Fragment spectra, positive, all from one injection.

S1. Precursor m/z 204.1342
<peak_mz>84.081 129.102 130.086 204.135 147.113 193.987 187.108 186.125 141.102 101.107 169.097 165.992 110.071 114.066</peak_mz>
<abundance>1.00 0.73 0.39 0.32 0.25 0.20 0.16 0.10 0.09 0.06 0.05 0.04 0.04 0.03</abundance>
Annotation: [M+H]+ of C8H17N3O3; probably GK dipeptide, NCCCCC(NC(=O)CN)C(=O)O or a near isomer. Likely class: Carboxylic acids and derivatives. It comes off at 14 s.
Chance of each structure for C8H17N3O3 [M+H]+: GK dipeptide, NCCCCC(NC(=O)CN)C(=O)O 0.73; not listed 0.27
Assigned peaks: 84.081 = C5H10N+ loss of C3H8N2O3; 101.107 = C5H13N2+ loss of C3H5NO3; 129.102 = C6H13N2O+ loss of C2H5NO2; 130.086 = C6H12NO2+ loss of C2H6N2O; 141.102 = C7H13N2O+ loss of CH5NO2; 147.113 = C6H15N2O2+ loss of C2H3NO; 169.097 = C8H13N2O2+ loss of H2O + NH3; 187.108 = C8H15N2O3+ loss of NH3; 204.135 = C8H18N3O3+ (precursor)

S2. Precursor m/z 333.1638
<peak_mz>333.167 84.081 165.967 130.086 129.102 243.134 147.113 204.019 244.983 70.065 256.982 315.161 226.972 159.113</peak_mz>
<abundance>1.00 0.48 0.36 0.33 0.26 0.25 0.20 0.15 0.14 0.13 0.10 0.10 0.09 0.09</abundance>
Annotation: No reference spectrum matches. Formula: undetermined. Fragments with one fitting formula: 147.113 C6H15N2O2+, 130.086 C6H12NO2+, 129.102 C6H13N2O+, 84.081 C5H10N+, 70.065 C4H8N+. Often a marker: 84.081 (lysine or pipecolate immonium), 70.065 (proline immonium); isomers are possible. It comes off at 16 s.

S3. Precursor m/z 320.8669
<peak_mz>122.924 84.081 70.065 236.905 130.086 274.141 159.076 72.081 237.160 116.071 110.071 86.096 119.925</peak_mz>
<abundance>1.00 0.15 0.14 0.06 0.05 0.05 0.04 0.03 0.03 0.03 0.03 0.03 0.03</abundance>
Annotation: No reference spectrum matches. Formula: undetermined. Fragments with one fitting formula: 84.081 C5H10N+, 70.065 C4H8N+. Often a marker: 84.081 (lysine or pipecolate immonium); isomers are possible. It comes off at 16 s.

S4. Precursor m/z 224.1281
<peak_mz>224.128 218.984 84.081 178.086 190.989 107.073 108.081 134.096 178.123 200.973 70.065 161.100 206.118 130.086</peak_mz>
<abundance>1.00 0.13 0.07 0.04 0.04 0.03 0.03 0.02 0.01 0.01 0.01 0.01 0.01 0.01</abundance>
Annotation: Tentative composition C12H18NO3+. It comes off at 17 s.
Assigned peaks: 70.065 = C4H8N+ loss of C8H10O3; 84.081 = C5H10N+ loss of C7H8O3; 107.073 = C7H9N+•; 108.081 = C7H10N+ loss of C5H8O3; 130.086 = C6H12NO2+ loss of C6H6O; 134.096 = C9H12N+ loss of C3H6O3; 178.086 = C10H12NO2+ loss of C2H6O; 178.123 = C11H16NO+ loss of CH2O2; 206.118 = C12H16NO2+ loss of H2O; 224.128 = C12H18NO3+ (precursor)

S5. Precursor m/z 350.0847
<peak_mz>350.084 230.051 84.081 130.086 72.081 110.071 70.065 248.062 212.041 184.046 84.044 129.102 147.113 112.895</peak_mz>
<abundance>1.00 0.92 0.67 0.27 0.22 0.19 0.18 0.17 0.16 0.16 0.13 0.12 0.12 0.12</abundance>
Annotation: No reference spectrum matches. Formula: undetermined. Fragments with one fitting formula: 147.113 C6H15N2O2+, 130.086 C6H12NO2+, 110.071 C5H8N3+, 84.081 C5H10N+, 84.044 C4H6NO+, 72.081 C4H10N+, 70.065 C4H8N+. Often a marker: 110.071 (histidine immonium), 84.081 (lysine or pipecolate immonium), 70.065 (proline immonium); isomers are possible. It comes off at 18 s.

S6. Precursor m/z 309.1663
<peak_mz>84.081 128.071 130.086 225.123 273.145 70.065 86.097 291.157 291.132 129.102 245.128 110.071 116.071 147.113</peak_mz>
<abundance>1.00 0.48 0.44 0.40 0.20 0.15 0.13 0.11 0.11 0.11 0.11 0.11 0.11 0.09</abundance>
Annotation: Likely fructosyl-lysine, NC(CCCCNCC(=O)C(O)C(O)C(O)CO)C(=O)O (C12H24N2O7, [M+H]+). It comes off at 21 s.
Chance of each structure for C12H24N2O7 [M+H]+: fructosyl-lysine, NC(CCCCNCC(=O)C(O)C(O)C(O)CO)C(=O)O 0.77; not listed 0.23
Assigned peaks: 70.065 = C4H8N+; 84.081 = C5H10N+; 86.097 = C5H12N+; 116.071 = C5H10NO2+ loss of C7H15NO5; 128.071 = C6H10NO2+ loss of C6H15NO5; 129.102 = C6H13N2O+ loss of C6H12O6; 130.086 = C6H12NO2+ loss of C6H13NO5; 147.113 = C6H15N2O2+ loss of C6H10O5; 225.123 = C11H17N2O3+ loss of CH8O4; 273.145 = C12H21N2O5+ loss of 2 H2O; 291.157 = C12H23N2O6+ loss of H2O

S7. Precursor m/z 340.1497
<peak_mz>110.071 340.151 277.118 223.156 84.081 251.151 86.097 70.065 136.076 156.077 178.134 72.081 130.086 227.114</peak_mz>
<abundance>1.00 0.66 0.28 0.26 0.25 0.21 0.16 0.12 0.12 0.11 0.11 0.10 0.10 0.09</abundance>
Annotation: C15H22N3O6+; most likely C15H21N3O6 as [M+H]+. No structure assigned. This scan alone may not settle the call. It comes off at 22 s.
Assigned peaks: 70.065 = C4H8N+; 72.081 = C4H10N+; 84.081 = C5H10N+; 86.097 = C5H12N+; 110.071 = C5H8N3+; 130.086 = C6H12NO2+; 136.076 = C8H10NO+; 156.077 = C6H10N3O2+ loss of C9H12O4; 178.134 = C10H16N3+ loss of C5H6O6; 223.156 = C13H21NO2+•; 251.151 = C14H21NO3+•; 277.118 = C14H17N2O4+ loss of CH5NO2; 340.151 = C15H22N3O6+ (precursor)

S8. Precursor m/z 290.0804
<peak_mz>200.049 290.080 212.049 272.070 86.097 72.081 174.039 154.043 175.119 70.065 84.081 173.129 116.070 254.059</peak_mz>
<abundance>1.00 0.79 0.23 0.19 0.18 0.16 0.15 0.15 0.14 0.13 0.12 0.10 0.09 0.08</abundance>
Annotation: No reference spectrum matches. Formula candidates: C10H16N3O5S+ (score 0.87, explains 87%). The first would be C10H15N3O5S as [M+H]+. Assuming C10H16N3O5S+: peaks explained: 272.070 C10H14N3O4S+, 254.059 C10H12N3O3S+, 212.049 C8H10N3O2S+, 200.049 C7H10N3O2S+, 174.039 C6H8NO5+, 154.043 C6H8N3S+, 116.070 C5H10NO2+, 86.097 C5H12N+, 84.081 C5H10N+, 72.081 C4H10N+, 70.065 C4H8N+. Precursor loses H2O to 272.070. It comes off at 24 s.

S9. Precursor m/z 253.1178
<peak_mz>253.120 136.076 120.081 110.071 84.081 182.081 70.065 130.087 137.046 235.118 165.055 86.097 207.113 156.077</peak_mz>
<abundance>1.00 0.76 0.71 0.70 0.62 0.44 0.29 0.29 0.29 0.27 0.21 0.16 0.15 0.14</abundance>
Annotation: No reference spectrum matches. Formula: undetermined. Precursor loses CH2O2 to 207.113. Fragments with one fitting formula: 136.076 C8H10NO+, 130.087 C6H12NO2+, 120.081 C8H10N+, 110.071 C5H8N3+, 86.097 C5H12N+, 84.081 C5H10N+, 70.065 C4H8N+. Often a marker: 136.076 (tyrosine immonium), 120.081 (phenylalanine immonium), 110.071 (histidine immonium); isomers are possible. It comes off at 26 s.

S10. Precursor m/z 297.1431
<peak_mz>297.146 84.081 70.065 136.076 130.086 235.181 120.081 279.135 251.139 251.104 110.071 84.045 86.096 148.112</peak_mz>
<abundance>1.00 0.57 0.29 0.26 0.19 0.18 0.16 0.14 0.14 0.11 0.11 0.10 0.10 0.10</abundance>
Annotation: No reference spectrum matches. Formula candidates: C14H21N2O5+ (score 0.81, explains 82%). The first would be C14H20N2O5 as [M+H]+. Assuming C14H21N2O5+: fragments: 279.135 C14H19N2O4+, 251.139 C13H19N2O3+, 251.104 C12H15N2O4+, 148.112 C10H14N+, 136.076 C8H10NO+, 130.086 C6H12NO2+, 120.081 C8H10N+, 86.096 C5H12N+, 84.081 C5H10N+, 84.045 C4H6NO+, 70.065 C4H8N+. Precursor loses CH2O2 to 251.139. It comes off at 26 s.

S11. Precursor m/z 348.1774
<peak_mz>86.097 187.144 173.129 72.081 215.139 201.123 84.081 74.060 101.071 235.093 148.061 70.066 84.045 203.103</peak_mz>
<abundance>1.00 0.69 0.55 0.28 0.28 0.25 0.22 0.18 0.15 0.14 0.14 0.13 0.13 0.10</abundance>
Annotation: C14H26N3O7+; most likely C14H25N3O7 as [M+H]+. No structure assigned. This scan alone may not settle the call. It comes off at 27 s.
Chance of each structure for C14H25N3O7 [M+H]+: Leu-Ser-Glu, CC(C)CC(N)C(=O)NC(CO)C(=O)NC(CCC(=O)O)C(=O)O 0.10; not listed 0.90
Assigned peaks: 70.066 = C4H8N+; 72.081 = C4H10N+; 74.060 = C3H8NO+; 84.045 = C4H6NO+; 84.081 = C5H10N+; 86.097 = C5H12N+; 101.071 = C4H9N2O+; 148.061 = C5H10NO4+; 173.129 = C8H17N2O2+ loss of C6H9NO5; 187.144 = C9H19N2O2+ loss of C5H7NO5; 201.123 = C9H17N2O3+ loss of C5H9NO4; 203.103 = C8H15N2O4+ loss of C6H11NO3; 215.139 = C10H19N2O3+ loss of C4H7NO4; 235.093 = C8H15N2O6+ loss of C6H11NO

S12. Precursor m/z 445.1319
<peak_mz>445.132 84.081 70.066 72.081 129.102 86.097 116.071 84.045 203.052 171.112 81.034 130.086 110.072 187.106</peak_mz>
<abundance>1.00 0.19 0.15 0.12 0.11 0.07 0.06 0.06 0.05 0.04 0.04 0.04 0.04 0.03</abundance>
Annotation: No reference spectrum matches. Formula candidates: C24H21N4O3S+ (score 0.11, explains 95%). Fragments with one fitting formula: 130.086 C6H12NO2+, 129.102 C6H13N2O+, 116.071 C5H10NO2+, 86.097 C5H12N+, 84.081 C5H10N+, 84.045 C4H6NO+, 81.034 C5H5O+, 72.081 C4H10N+, 70.066 C4H8N+. Often a marker: 86.097 (leucine or isoleucine immonium), 84.081 (lysine or pipecolate immonium), 84.045 (glutamate or glutamine fragment); isomers are possible. It comes off at 27 s.

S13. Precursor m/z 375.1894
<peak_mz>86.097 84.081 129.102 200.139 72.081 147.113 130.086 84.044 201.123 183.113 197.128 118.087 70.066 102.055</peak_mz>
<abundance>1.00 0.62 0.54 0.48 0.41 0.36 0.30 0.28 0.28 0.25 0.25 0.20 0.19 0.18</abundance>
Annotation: Tentatively Asp-Leu-Gln, CC(C)CC(NC(=O)C(N)CC(=O)O)C(=O)NC(CCC(N)=O)C(=O)O or a related isomer (C15H26N4O7, [M+H]+). It comes off at 29 s.
Assigned peaks: 70.066 = C4H8N+; 72.081 = C4H10N+; 84.044 = C4H6NO+; 84.081 = C5H10N+; 86.097 = C5H12N+; 102.055 = C4H8NO2+; 118.087 = C5H12NO2+; 129.102 = C6H13N2O+; 130.086 = C6H12NO2+; 147.113 = C6H15N2O2+; 183.113 = C9H15N2O2+ loss of C6H12N2O5; 197.128 = C10H17N2O2+ loss of C5H10N2O5; 200.139 = C9H18N3O2+ loss of C6H9NO5; 201.123 = C9H17N2O3+ loss of C6H10N2O4

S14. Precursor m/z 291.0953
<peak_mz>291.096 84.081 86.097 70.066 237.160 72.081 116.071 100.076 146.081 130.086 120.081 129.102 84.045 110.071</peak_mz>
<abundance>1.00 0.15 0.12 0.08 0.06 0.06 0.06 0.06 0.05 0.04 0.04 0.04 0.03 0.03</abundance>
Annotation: Tentative composition C12H16N2NaO5+. It comes off at 30 s.
Assigned peaks: 70.066 = C4H8N+; 72.081 = C4H10N+; 84.045 = C4H6NO+; 84.081 = C5H10N+; 86.097 = C5H12N+; 100.076 = C5H10NO+ loss of C7H6NNaO4; 116.071 = C5H10NO2+ loss of C7H6NNaO3; 120.081 = C8H10N+ loss of C4H6NNaO5; 129.102 = C6H13N2O+ loss of C6H3NaO4; 130.086 = C6H12NO2+ loss of C6H4NNaO3; 146.081 = C6H12NO3+ loss of C6H4NNaO2; 291.096 = C12H16N2NaO5+ (precursor)

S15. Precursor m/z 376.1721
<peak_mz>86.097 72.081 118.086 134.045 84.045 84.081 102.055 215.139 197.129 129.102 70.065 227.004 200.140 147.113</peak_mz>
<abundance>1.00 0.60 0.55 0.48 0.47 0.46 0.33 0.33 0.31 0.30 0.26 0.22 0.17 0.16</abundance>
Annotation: Tentatively Glu-Glu-Val, CC(C)C(NC(=O)C(CCC(=O)O)NC(=O)C(N)CCC(=O)O)C(=O)O or a related isomer (C15H25N3O8, [M+H]+). It comes off at 30 s.
Chance of each structure for C15H25N3O8 [M+H]+: Glu-Glu-Val, CC(C)C(NC(=O)C(CCC(=O)O)NC(=O)C(N)CCC(=O)O)C(=O)O 0.53; Glu-Val-Glu, CC(C)C(NC(=O)C(N)CCC(=O)O)C(=O)NC(CCC(=O)O)C(=O)O 0.04; not listed 0.43
Assigned peaks: 70.065 = C4H8N+; 72.081 = C4H10N+; 84.045 = C4H6NO+; 84.081 = C5H10N+; 86.097 = C5H12N+; 102.055 = C4H8NO2+; 118.086 = C5H12NO2+; 129.102 = C6H13N2O+; 134.045 = C4H8NO4+; 147.113 = C6H15N2O2+; 197.129 = C10H17N2O2+ loss of C5H9NO6; 200.140 = C9H18N3O2+ loss of C6H8O6; 215.139 = C10H19N2O3+ loss of C5H7NO5

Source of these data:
Organism: Homo sapiens
MS platform: Q Exactive
Material: feces
Treatment: Rox diet
Time: day 0 of diet
Clinical group: rheumatoid arthritis
Data set: Pilot Data - Human Rheumatoid arthritis
Accession: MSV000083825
